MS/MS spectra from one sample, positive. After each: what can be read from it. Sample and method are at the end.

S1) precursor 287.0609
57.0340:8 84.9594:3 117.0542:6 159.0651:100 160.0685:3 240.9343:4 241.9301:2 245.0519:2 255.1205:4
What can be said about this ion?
Tentative formulas, best first: C8H15O11+, score 0.64. If right, neutral C8H14O11, [M+H]+. Assuming C8H15O11+: main product ions: 117.0542 C5H9O3+, 57.0340 C3H5O+.

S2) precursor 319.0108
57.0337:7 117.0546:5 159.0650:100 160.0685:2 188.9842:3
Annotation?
Tentative formulas, best first: C9H14NaO7P2+, score 0.62. If right, neutral C9H14O7P2, [M+Na]+. Assuming C9H14NaO7P2+: fragments: 159.0650 C7H11O4+, 117.0546 C5H9O3+, 57.0337 C3H5O+.

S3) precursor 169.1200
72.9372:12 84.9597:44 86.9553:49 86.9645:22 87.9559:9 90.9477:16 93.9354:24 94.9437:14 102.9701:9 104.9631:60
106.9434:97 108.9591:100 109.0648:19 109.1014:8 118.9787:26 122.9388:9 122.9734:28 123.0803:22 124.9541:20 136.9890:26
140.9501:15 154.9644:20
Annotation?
Low-mass fragments fit 123.0803 C8H11O+, 109.0648 C7H9O+.

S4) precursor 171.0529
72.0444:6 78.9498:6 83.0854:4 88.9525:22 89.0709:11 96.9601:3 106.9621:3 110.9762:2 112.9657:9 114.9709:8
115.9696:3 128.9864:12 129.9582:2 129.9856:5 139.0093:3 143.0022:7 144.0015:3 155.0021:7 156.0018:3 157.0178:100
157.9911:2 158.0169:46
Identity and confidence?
Low-mass fragments fit 89.0709 C3H9N2O+, 72.0444 C3H6NO+.

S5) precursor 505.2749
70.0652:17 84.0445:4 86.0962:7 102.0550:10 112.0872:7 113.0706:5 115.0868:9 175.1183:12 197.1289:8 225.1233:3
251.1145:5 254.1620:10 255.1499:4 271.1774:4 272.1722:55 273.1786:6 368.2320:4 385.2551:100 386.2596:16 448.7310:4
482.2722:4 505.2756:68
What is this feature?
Low-mass fragments fit 115.0868 C5H11N2O+, 112.0872 C5H10N3+, 102.0550 C4H8NO2+, 86.0962 C5H12N+, 70.0652 C4H8N+.

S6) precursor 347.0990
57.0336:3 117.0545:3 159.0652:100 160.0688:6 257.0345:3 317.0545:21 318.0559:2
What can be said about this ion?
Low-mass fragments fit 159.0652 C7H11O4+. Tentative formulas, best first: C15H15N4O6+, score 0.09.

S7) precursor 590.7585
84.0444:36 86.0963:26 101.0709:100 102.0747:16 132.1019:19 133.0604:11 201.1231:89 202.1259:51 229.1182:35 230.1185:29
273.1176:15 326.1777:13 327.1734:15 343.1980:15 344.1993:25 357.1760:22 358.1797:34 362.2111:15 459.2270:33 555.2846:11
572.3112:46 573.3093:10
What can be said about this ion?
Low-mass fragments fit 132.1019 C6H14NO2+, 101.0709 C4H9N2O+, 86.0963 C5H12N+, 84.0444 C4H6NO+.

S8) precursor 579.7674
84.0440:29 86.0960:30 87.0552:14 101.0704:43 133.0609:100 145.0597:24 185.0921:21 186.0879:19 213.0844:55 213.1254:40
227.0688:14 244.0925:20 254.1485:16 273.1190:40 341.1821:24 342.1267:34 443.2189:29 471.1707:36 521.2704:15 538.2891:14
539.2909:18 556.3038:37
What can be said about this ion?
Low-mass fragments fit 101.0704 C4H9N2O+, 87.0552 C3H7N2O+, 86.0960 C5H12N+, 84.0440 C4H6NO+.

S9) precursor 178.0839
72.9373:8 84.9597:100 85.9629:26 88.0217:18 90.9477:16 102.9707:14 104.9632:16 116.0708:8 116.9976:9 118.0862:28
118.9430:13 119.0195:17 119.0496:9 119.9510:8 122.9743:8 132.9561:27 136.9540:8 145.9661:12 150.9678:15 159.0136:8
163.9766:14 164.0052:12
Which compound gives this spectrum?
Low-mass fragments fit 116.0708 C5H10NO2+.

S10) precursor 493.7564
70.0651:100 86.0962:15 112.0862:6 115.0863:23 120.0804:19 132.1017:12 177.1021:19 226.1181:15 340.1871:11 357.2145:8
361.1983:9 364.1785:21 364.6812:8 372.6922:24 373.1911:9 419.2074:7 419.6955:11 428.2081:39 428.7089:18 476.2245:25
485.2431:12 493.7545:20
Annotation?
Low-mass fragments fit 132.1017 C6H14NO2+, 120.0804 C8H10N+, 115.0863 C5H11N2O+, 86.0962 C5H12N+, 70.0651 C4H8N+.

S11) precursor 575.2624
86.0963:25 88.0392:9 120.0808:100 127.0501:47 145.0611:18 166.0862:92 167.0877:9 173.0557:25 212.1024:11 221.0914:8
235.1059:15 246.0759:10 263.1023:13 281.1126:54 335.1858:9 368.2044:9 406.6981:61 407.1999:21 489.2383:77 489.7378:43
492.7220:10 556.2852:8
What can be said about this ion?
Low-mass fragments fit 173.0557 C6H9N2O4+, 166.0862 C9H12NO2+, 145.0611 C5H9N2O3+, 127.0501 C5H7N2O2+, 120.0808 C8H10N+, 88.0392 C3H6NO2+, 86.0963 C5H12N+.

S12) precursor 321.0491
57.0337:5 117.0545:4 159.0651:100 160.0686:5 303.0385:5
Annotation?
Low-mass fragments fit 159.0651 C7H11O4+, 57.0337 C3H5O+.

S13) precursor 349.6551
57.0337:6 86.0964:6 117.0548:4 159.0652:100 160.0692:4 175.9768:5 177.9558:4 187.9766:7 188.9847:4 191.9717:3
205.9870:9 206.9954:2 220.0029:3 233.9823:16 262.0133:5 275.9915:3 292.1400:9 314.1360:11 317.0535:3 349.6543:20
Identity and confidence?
Low-mass fragments fit 86.0964 C5H12N+, 57.0337 C3H5O+.

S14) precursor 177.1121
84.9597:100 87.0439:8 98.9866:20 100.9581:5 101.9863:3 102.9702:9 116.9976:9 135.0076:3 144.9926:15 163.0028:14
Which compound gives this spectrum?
Tentative composition C8H17O4+. Some main peaks are unassigned, so the spectrum may be mixed.

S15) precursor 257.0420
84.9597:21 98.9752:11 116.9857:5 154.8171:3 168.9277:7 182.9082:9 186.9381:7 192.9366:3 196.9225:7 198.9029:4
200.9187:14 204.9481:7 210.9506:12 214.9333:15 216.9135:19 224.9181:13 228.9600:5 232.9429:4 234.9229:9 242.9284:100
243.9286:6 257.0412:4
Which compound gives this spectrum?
Ion formula C9H14KO6+; adduct and structure open. This ion alone may not settle the call. Some main peaks are unassigned, so the spectrum may be mixed.

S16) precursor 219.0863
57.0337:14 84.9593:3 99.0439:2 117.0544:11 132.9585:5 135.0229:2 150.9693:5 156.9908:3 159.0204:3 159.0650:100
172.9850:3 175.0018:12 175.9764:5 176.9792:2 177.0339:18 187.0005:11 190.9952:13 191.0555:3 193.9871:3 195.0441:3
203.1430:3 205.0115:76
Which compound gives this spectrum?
[M+H]+ of C9H14O6, probably triacetin, CC(=O)OCC(COC(C)=O)OC(C)=O.

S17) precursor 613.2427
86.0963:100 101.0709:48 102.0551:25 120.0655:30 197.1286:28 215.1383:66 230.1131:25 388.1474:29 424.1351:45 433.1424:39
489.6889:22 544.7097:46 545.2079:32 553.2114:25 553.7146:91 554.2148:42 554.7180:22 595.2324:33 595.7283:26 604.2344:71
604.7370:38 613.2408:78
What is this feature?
Mass differences fit H2O to 595.2324. Low-mass fragments fit 120.0655 C4H10NO3+, 102.0551 C4H8NO2+, 101.0709 C4H9N2O+, 86.0963 C5H12N+.

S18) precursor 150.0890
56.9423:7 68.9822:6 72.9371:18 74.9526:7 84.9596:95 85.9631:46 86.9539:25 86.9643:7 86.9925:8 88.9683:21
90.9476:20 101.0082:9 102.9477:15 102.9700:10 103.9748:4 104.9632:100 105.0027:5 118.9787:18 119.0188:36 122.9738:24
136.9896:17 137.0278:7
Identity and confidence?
Likely inorganic or metal-containing ion.

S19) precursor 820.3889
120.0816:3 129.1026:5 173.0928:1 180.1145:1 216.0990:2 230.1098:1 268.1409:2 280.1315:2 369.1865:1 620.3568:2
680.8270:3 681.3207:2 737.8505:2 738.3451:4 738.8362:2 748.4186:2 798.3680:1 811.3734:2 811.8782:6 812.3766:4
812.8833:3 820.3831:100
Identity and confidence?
Low-mass fragments fit 129.1026 C6H13N2O+.

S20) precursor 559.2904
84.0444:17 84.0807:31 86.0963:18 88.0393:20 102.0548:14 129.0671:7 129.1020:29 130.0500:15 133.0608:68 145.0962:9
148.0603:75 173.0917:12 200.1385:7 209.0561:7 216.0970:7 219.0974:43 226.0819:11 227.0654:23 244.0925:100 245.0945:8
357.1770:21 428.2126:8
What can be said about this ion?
Low-mass fragments fit 173.0917 C7H13N2O3+, 148.0603 C5H10NO4+, 130.0500 C5H8NO3+, 129.1020 C6H13N2O+, 102.0548 C4H8NO2+, 88.0393 C3H6NO2+, 86.0963 C5H12N+, 84.0807 C5H10N+, 84.0444 C4H6NO+. Tentative formulas, best first: C24H43N6O7S+, score 0.50.

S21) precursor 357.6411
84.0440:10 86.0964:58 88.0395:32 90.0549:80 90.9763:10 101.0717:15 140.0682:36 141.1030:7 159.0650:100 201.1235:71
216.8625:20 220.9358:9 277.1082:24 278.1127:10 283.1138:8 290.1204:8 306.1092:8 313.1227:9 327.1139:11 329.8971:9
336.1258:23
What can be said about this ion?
Low-mass fragments fit 90.0549 C3H8NO2+, 88.0395 C3H6NO2+, 86.0964 C5H12N+, 84.0440 C4H6NO+.

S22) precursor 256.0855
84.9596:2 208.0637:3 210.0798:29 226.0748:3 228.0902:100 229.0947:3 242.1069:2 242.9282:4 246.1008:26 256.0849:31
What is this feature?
Mass differences fit CO to 228.0902, CH2O2 to 210.0798. Tentative formulas, best first: C8H18NO6S+, score 0.09.
